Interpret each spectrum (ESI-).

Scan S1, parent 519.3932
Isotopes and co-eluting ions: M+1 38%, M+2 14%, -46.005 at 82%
> 30 %: 473.3848 [C27H53O6- (loss of CH2O2)]	474.3914. 10–30 %: 126.9039	460.3113	466.7063.
-> Ion formula probably C28H55O8-. This scan alone may not settle the call. (p = 0.90). Elutes at 561 s.

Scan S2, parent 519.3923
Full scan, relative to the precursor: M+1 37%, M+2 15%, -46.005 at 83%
> 30 %: 473.3861 [C27H53O6- (loss of CH2O2)]	474.3885. 10–30 %: 112.9864	473.3638.
-> Ion formula C28H55O8-; adduct and structure open. This scan alone may not settle the call. (p = 0.91). Elutes at 563 s.

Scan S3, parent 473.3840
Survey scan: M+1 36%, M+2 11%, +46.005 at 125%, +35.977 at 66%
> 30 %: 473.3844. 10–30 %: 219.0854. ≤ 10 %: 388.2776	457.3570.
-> Ion formula probably C27H53O6-. Another ion of the same compound would help confirm this. Elutes at 564 s.

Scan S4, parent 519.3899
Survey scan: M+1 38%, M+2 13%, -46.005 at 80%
> 30 %: 473.3850 [C27H53O6- (loss of CH2O2)]. 10–30 %: 112.9858	126.9044	474.3836	474.3912.
-> Ion formula probably C28H55O8-. (p = 0.60). Elutes at 564 s.

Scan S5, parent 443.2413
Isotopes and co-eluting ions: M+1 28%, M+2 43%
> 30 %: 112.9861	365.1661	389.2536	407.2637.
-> Ion formula probably C20H40ClO8-. Another ion of the same compound would help confirm this. Much of the strong signal is not assigned to this ion. Elutes at 564 s.

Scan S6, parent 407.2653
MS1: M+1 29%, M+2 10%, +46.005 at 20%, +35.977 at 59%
> 30 %: 389.2541 [C20H37O7- (loss of H2O)]	407.2655 [C20H39O8- precursor]. 10–30 %: 390.2586. ≤ 10 %: 152.9705	347.2253	391.2411.
-> Ion formula probably C20H39O8-. This scan alone may not settle the call. (p = 0.79). Elutes at 564 s.

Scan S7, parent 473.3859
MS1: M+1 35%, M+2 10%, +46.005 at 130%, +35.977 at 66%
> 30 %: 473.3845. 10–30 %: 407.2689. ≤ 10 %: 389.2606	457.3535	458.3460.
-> Ion formula probably C27H53O6-. Another ion of the same compound would help confirm this. Elutes at 566 s.

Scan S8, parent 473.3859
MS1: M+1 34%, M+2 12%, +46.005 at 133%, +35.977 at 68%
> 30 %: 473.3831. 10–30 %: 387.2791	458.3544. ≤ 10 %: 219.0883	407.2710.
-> Ion formula probably C27H53O6-. Another ion of the same compound would help confirm this. Elutes at 568 s.

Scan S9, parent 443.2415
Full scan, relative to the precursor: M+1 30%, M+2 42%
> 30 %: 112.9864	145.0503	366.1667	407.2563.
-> Ion formula probably C20H40ClO8-. Another ion of the same compound would help confirm this. Much of the strong signal is not assigned to this ion. Elutes at 571 s.

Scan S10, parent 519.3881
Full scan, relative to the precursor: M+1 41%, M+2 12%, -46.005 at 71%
> 30 %: 473.3859 [C27H53O6- (loss of CH2O2)]	474.3913. 10–30 %: 387.2717	474.3713.
-> Ion formula probably C28H55O8-. (p = 0.72). Elutes at 572 s.

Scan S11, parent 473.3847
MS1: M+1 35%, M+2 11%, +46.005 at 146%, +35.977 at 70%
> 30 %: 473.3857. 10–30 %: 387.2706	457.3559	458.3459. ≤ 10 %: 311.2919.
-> Ion formula probably C27H53O6-. Elutes at 574 s.

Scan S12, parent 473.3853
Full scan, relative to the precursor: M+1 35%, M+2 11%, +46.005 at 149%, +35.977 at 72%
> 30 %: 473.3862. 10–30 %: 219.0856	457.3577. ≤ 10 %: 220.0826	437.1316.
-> Ion formula probably C27H53O6-. Another ion of the same compound would help confirm this. Elutes at 576 s.

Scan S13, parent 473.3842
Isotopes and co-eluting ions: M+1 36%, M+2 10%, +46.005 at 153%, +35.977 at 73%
> 30 %: 473.3859 [C27H53O6- precursor]. 10–30 %: 219.0871 [C9H15O6-]	407.2667	457.3537 [C26H49O6- (loss of CH4)]. ≤ 10 %: 388.2699.
-> Ion formula probably C27H53O6-. Another ion of the same compound would help confirm this. (p = 0.61). Elutes at 577 s.

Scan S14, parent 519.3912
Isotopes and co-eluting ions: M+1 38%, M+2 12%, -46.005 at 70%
> 30 %: 473.3845 [C27H53O6- (loss of CH2O2)]	474.3891. ≤ 10 %: 112.9850	475.3795.
-> Ion formula probably C28H55O8-. This scan alone may not settle the call. (p = 0.87). Elutes at 578 s.

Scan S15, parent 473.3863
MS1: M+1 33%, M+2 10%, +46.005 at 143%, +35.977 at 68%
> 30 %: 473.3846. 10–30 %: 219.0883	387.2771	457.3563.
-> Ion formula probably C27H53O6-. Another ion of the same compound would help confirm this. Elutes at 579 s.

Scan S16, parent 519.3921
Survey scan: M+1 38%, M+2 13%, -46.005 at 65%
> 30 %: 473.3844 [C27H53O6- (loss of CH2O2)]	474.3872. 10–30 %: 475.3822. ≤ 10 %: 296.9938.
-> Ion formula C28H55O8-; adduct and structure open. This scan alone may not settle the call. (p = 0.95). Elutes at 580 s.

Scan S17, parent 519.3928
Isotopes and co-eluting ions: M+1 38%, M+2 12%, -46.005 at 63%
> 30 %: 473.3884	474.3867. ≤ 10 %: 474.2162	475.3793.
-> Ion formula C28H55O8-; adduct and structure open. This scan alone may not settle the call. Elutes at 583 s.

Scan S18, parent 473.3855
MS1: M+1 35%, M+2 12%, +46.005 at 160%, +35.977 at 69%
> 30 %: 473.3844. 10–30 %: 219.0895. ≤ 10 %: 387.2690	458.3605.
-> Ion formula probably C27H53O6-. Another ion of the same compound would help confirm this. Elutes at 588 s.

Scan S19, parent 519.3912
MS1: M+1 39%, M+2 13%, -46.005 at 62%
> 30 %: 473.3845 [C27H53O6- (loss of CH2O2)]. 10–30 %: 472.4501	474.3880	475.3835.
-> Ion formula C28H55O8-; adduct and structure open. This scan alone may not settle the call. (p = 0.91). Elutes at 589 s.

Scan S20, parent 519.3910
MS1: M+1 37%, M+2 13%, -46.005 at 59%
> 30 %: 473.3852 [C27H53O6- (loss of CH2O2)]. 10–30 %: 474.3885. ≤ 10 %: 475.3731	475.3924.
-> Ion formula C28H55O8-; adduct and structure open. This scan alone may not settle the call. (p = 0.91). Elutes at 591 s.

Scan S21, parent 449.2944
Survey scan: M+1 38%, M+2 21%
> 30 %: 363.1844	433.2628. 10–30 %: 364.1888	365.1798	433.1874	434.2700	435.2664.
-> Candidate ion formulas, none certain: C26H42ClN2O2- 0.08. Elutes at 593 s.

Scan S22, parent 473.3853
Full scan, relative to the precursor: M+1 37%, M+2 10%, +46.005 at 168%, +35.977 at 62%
> 30 %: 473.3853 [C27H53O6- precursor]. 10–30 %: 219.0865 [C9H15O6-]	387.2818	457.3535 [C26H49O6- (loss of CH4)].
-> Ion formula probably C27H53O6-. Another ion of the same compound would help confirm this. (p = 0.73). Elutes at 593 s.

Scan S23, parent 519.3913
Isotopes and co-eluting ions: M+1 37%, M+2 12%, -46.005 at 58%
> 30 %: 473.3859 [C27H53O6- (loss of CH2O2)]. 10–30 %: 474.3871. ≤ 10 %: 475.3713	475.3854.
-> Ion formula C28H55O8-; adduct and structure open. This scan alone may not settle the call. (p = 0.91). Elutes at 595 s.

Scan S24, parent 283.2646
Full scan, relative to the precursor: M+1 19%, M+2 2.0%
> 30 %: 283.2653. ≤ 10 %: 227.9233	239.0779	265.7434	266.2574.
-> Ion formula C18H35O2-; adduct and structure open. Elutes at 596 s.

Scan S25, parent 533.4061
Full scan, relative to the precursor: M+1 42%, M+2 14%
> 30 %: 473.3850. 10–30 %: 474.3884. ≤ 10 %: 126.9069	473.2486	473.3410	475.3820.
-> Mass differences fit C2H4O2 to 473.3850. Candidate ion formulas, none certain: C29H57O8- 0.41. Elutes at 596 s.

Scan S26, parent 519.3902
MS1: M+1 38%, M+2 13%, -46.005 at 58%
> 30 %: 473.3846 [C27H53O6- (loss of CH2O2)]. 10–30 %: 474.3772	474.3904. ≤ 10 %: 457.3542 [C26H49O6- (loss of C2H6O2)]	475.3899.
-> Ion formula probably C28H55O8-. (p = 0.72). Elutes at 598 s.

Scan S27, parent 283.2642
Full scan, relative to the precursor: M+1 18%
> 30 %: 283.2642 [C18H35O2- precursor]. ≤ 10 %: 223.0452	265.2535 [C18H33O- (loss of H2O)].
-> C18H35O2-; most likely C18H36O2 as [M-H]-. No structure assigned. This scan alone may not settle the call. (p = 0.77). Elutes at 600 s.

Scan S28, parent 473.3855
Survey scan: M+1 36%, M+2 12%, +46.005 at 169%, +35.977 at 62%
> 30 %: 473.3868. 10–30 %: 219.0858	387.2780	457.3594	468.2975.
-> Ion formula probably C27H53O6-. Another ion of the same compound would help confirm this. Elutes at 600 s.

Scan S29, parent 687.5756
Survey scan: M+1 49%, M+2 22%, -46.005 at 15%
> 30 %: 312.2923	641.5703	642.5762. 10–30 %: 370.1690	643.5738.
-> Likely inorganic or metal-containing ion. (p = 0.80). Elutes at 602 s.

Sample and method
Acquired on: Bruker timsTOF
Run type: blank
Project: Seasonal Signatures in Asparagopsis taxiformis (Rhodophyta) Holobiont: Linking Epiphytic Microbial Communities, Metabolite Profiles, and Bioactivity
